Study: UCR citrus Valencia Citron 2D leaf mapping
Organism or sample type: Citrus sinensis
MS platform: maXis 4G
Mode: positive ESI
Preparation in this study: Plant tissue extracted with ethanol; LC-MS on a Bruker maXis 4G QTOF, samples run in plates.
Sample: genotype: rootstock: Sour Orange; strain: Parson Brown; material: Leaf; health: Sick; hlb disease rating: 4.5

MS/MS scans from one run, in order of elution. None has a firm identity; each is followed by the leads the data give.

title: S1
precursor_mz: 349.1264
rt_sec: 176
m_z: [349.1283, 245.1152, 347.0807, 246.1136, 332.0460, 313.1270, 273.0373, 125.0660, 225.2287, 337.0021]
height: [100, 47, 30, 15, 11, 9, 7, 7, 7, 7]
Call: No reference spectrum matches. Formula: undetermined.

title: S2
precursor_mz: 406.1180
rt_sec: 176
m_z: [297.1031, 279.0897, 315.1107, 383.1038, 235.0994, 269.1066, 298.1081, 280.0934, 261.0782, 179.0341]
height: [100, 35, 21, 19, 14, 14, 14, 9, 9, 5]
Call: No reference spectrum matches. Formula: undetermined.

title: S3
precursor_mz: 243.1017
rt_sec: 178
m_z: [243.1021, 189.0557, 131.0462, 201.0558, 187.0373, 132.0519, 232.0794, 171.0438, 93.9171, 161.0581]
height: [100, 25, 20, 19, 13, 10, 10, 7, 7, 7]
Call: Composition C15H15O3+; not identified further.

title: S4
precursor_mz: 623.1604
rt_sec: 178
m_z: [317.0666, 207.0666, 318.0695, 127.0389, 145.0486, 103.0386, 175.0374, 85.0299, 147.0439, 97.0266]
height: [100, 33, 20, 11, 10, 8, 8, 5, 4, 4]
assignment: ["C16H13O7+", "C11H11O4+", null, "C6H7O3+", "C6H9O4+", "C4H7O3+", null, "C4H5O2+", null, null]
Call: [M+H]+ of C28H30O16; a weak lead is COc1cc(-c2oc3cc(O)cc(O)c3c(=O)c2OC2OC(COC(=O)CC(C)(O)CC(=O)O)C(O)C(O)C2O)ccc1O or something close to it. Confidence 0.55.
Structure candidates for C28H30O16 [M+H]+, most likely first: 0.55 COc1cc(-c2oc3cc(O)cc(O)c3c(=O)c2OC2OC(COC(=O)CC(C)(O)CC(=O)O)C(O)C(O)C2O)ccc1O | 0.45 not listed

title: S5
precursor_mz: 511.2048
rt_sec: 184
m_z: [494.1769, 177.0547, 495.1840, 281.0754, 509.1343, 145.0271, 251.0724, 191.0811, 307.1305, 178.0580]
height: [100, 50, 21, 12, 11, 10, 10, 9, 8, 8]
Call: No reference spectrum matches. Candidate ion formulas, none certain: C25H32N2NaO8+ (score 0.30, explains 91%); C22H31N4O10+ (score 0.16, explains 91%). Losses from the precursor: NH3 to 494.1769.

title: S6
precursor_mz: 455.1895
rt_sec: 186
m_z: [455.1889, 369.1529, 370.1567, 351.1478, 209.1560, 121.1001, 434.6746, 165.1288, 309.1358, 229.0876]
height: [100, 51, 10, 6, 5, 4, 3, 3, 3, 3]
assignment: ["C20H32NaO10+ precursor", null, null, null, null, null, null, "C11H17O+", "C16H21O6+ loss of C4H11NaO4", "C14H13O3+"]
Call: Ion formula probably C20H32NaO10+. Confidence 0.69.

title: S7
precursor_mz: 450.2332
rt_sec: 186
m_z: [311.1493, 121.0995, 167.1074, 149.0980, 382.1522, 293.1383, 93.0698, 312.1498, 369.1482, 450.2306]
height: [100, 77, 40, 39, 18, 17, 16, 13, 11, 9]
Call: Ion formula probably C20H36NO10+. Another ion of the same compound would help confirm this. Some main peaks are unassigned, so the spectrum may be mixed.

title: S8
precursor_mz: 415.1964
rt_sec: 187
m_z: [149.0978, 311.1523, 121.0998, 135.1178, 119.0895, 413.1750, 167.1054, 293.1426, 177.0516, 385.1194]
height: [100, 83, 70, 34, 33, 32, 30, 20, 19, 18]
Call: Composition C20H31O9+; not identified further. This scan alone may not settle the call. Some main peaks are unassigned, so the spectrum may be mixed.

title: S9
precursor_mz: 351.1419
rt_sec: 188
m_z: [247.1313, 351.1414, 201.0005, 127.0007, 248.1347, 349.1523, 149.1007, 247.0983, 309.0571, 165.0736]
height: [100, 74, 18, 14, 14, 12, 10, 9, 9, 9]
assignment: [null, "C16H24NaO7+ precursor", "C5H6NaO7+ loss of C11H18", "C3H4NaO4+", null, null, null, "C14H15O4+ loss of C2H9NaO3", null, null]
Call: Ion formula probably C16H24NaO7+. Another ion of the same compound would help confirm this. Confidence 0.55.

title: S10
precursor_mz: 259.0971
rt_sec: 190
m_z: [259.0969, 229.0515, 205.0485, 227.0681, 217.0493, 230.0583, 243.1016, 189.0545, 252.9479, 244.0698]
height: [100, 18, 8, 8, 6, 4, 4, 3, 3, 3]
assignment: ["C15H15O4+ precursor", "C13H9O4+ loss of C2H6", "C11H9O4+ loss of C4H6", null, "C12H9O4+ loss of C3H6", null, null, "C11H9O3+ loss of C4H6O", null, null]
Call: Likely formula C15H14O4 ([M+H]+, ion C15H15O4+). Confidence 0.86.
Structure candidates for C15H14O4 [M+H]+, most likely first: 0.24 Xanthoxyletin, COc1c2c(cc3oc(=O)ccc13)OC(C)(C)C=C2 | 0.07 5-Methoxyseselin, COc1cc2c(c3oc(=O)ccc13)C=CC(C)(C)O2 | 0.69 not listed

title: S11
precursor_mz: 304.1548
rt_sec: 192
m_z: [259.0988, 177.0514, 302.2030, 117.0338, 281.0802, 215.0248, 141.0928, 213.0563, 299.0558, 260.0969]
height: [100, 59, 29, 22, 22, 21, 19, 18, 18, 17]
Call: Ion formula probably C17H22NO4+. Some main peaks are unassigned, so the spectrum may be mixed.

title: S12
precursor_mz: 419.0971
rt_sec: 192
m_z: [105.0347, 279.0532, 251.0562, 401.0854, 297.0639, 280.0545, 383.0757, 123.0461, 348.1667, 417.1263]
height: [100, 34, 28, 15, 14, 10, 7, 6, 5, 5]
assignment: ["C7H5O+", null, "C12H11O6+ loss of C8H8O4", "C20H17O9+ loss of H2O", null, null, "C20H15O8+ loss of 2 H2O", null, null, null]
Call: Ion formula probably C20H19O10+. This scan alone may not settle the call. Confidence 0.79.

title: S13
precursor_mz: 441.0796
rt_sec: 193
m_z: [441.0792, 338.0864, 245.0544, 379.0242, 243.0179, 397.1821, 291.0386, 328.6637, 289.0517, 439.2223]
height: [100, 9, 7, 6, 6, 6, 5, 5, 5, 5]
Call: Composition C20H18NaO10+; not identified further. Another ion of the same compound would help confirm this.

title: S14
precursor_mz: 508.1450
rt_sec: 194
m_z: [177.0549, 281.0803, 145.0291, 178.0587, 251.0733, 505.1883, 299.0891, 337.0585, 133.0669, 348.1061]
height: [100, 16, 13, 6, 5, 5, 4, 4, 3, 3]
assignment: ["C10H9O3+", "C17H13O4+", "C9H5O2+", null, null, null, "C17H15O5+", null, null, null]
Call: Ion formula probably C23H26NO12+. Confidence 0.82.

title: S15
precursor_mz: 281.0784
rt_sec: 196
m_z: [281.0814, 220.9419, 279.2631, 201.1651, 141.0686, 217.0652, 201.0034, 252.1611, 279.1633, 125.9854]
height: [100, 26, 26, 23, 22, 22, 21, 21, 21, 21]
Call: Composition C15H14NaO4+; not identified further. Another ion of the same compound would help confirm this. Some main peaks are unassigned, so the spectrum may be mixed.

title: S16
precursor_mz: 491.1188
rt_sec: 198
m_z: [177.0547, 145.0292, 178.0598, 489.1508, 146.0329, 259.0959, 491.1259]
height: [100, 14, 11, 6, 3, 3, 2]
assignment: ["C10H9O3+", "C9H5O2+", null, null, null, null, null]
Call: Likely formula C23H22O12 ([M+H]+, ion C23H23O12+). Likely class: Cinnamic acids and derivatives. Confidence 0.87.

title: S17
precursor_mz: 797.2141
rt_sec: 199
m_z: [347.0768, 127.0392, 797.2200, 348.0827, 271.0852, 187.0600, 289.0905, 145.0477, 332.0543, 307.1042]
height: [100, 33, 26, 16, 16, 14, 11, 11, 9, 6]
assignment: ["C17H15O8+", "C6H7O3+", "C35H41O21+ precursor", null, null, "C8H11O5+", "C12H17O8+", null, null, "C12H19O9+"]
Call: Likely formula C35H40O21 ([M+H]+, ion C35H41O21+). Confidence 0.86.

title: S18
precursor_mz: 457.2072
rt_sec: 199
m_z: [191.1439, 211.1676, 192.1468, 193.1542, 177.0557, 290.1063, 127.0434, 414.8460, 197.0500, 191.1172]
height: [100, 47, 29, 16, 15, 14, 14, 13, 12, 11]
assignment: ["C13H19O+", "C13H23O2+", null, null, "C10H9O3+", null, null, null, null, null]
Call: Likely formula C22H32O10 ([M+H]+, ion C22H33O10+). This scan alone may not settle the call. Confidence 0.79.
Structure candidates for C22H32O10 [M+H]+, most likely first: 0.12 CC1=CC(=O)CC(C)(C)C1C=CC(C)OC1OC(COC(=O)CC(=O)O)C(O)C(O)C1O (in silico) | 0.88 not listed

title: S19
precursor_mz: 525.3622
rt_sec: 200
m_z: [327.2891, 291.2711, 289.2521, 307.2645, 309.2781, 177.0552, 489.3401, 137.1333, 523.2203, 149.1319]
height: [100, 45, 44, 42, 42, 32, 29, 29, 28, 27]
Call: Likely formula C26H52O10 ([M+H]+, ion C26H53O10+).

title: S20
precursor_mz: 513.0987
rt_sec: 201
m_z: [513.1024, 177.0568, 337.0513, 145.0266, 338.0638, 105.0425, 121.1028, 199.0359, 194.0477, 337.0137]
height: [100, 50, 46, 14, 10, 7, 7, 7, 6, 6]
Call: Ion formula probably C23H22NaO12+.

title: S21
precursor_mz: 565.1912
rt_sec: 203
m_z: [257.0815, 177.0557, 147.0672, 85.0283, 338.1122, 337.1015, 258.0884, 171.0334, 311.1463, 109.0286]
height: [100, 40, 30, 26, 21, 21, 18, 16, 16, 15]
assignment: ["C15H13O4+", "C10H9O3+", null, "C4H5O2+", null, null, null, null, "C16H23O6+", "C6H5O2+"]
Call: Ion formula probably C27H33O13+. Confidence 0.58.
Structure candidates for C27H32O13 [M+H]+, most likely first: 0.20 Pinocembrin 7-rhamnosylglucoside, CC1OC(OC2C(Oc3cc(O)c4c(c3)OC(c3ccccc3)CC4=O)OC(CO)C(O)C2O)C(O)C(O)C1O | 0.17 CC1OC(OCC2OC(Oc3cc(O)c4c(c3)OC(c3ccccc3)CC4=O)C(O)C(O)C2O)C(O)C(O)C1O | 0.04 CC1OC(OC2C(O)C(CO)OC(Oc3cc(O)c4c(c3)OC(c3ccccc3)CC4=O)C2O)C(O)C(O)C1O | 0.03 CC1OC(OC2C(Oc3ccc(C4CC(=O)c5c(O)cc(O)cc5O4)cc3)OC(C)C(O)C2O)C(O)C(O)C1O | 0.56 not listed

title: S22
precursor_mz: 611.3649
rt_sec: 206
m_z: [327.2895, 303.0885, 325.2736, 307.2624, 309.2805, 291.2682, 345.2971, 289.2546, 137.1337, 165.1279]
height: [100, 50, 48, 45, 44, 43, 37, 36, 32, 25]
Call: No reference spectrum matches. Formula: undetermined. Small ions: 137.1337 C10H17+.

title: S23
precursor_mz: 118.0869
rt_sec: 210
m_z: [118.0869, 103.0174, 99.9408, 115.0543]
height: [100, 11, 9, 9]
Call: Ion formula probably C5H12NO2+.

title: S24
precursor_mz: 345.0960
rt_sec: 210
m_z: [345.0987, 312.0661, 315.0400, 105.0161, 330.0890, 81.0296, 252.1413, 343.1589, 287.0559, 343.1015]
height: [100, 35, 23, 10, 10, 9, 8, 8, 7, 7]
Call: Ion formula probably C18H17O7+.

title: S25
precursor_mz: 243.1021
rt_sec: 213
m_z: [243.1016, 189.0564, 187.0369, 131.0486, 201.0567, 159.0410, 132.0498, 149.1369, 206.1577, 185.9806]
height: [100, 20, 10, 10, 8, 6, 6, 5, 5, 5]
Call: Ion formula probably C15H15O3+.

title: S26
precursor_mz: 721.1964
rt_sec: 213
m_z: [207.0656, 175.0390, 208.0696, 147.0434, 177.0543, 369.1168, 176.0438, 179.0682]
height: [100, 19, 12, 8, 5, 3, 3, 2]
assignment: ["C11H11O4+", "C10H7O3+", null, "C9H7O2+", "C10H9O3+", null, null, null]
Call: Ion formula probably C33H37O18+. Confidence 0.67.

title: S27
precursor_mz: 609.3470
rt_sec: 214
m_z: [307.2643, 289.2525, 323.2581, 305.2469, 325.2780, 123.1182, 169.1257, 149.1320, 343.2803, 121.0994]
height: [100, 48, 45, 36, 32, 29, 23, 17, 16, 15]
assignment: ["C20H35O2+", "C20H33O+", "C20H35O3+", "C20H33O2+", null, "C9H15+", null, "C11H17+", null, null]
Call: Ion formula probably C29H53O13+. Another ion of the same compound would help confirm this. Confidence 0.69.

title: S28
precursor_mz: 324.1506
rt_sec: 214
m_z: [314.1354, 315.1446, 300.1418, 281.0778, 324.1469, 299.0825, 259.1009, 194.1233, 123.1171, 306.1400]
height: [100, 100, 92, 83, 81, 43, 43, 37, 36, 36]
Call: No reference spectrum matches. Formula: undetermined. Losses from the precursor: H2O to 306.1400. Small ions: 123.1171 C9H15+.

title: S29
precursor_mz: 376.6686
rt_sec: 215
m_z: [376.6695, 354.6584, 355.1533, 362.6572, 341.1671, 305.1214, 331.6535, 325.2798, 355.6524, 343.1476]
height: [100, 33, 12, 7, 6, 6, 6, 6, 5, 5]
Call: Likely inorganic or metal-containing ion. This scan alone may not settle the call. Confidence 0.78.

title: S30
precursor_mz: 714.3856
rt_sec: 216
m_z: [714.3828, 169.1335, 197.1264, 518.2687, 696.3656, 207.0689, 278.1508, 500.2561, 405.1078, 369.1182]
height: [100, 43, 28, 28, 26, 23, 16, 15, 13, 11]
assignment: ["C35H52N7O9+ precursor", "C9H17N2O+", "C5H17N4O4+", null, null, null, "C14H20N3O3+", null, "C17H17N4O8+", null]
Call: Likely formula C35H51N7O9 ([M+H]+, ion C35H52N7O9+). Likely class: Carboxylic acids and derivatives. This scan alone may not settle the call. Confidence 0.84.
Structure candidates for C35H51N7O9 [M+H]+, most likely first: 0.17 CC(C)C1NC(=O)C2CCCN2C(=O)C(C(C)C)NC(=O)C2CCCN2C(=O)C(C(C)O)NC(=O)CNC(=O)C(Cc2ccc(O)cc2)NC1=O (in silico) | 0.83 not listed

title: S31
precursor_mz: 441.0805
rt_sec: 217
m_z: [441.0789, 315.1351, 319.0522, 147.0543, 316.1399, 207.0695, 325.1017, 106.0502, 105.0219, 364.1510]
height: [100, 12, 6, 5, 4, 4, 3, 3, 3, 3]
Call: Composition C20H18NaO10+; not identified further. Another ion of the same compound would help confirm this.

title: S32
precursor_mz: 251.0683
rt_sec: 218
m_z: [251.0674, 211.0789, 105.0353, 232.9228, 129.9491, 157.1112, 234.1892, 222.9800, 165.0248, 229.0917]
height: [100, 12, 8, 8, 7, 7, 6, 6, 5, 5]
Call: Composition C14H12NaO3+; not identified further. Another ion of the same compound would help confirm this.

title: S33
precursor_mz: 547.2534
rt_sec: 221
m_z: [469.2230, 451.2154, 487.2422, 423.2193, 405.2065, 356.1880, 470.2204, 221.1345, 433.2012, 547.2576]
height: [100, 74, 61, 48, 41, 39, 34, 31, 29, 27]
assignment: ["C27H33O7+ loss of C2H6O3", "C27H31O6+ loss of C2H8O4", null, null, "C26H29O4+ loss of C3H10O6", null, null, "C17H17+", "C27H29O5+ loss of C2H10O5", "C29H39O10+ precursor"]
Call: Ion formula probably C29H39O10+. Confidence 0.84.

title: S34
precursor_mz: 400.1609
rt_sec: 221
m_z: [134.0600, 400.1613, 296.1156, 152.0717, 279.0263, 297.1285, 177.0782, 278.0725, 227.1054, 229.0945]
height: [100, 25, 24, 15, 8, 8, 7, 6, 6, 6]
assignment: ["C8H8NO+", "C18H26NO9+ precursor", "C14H18NO6+ loss of C4H8O3", "C8H10NO2+", null, null, null, null, "C15H15O2+ loss of C3H11NO7", null]
Call: Ion formula probably C18H26NO9+. This scan alone may not settle the call. Confidence 0.83.
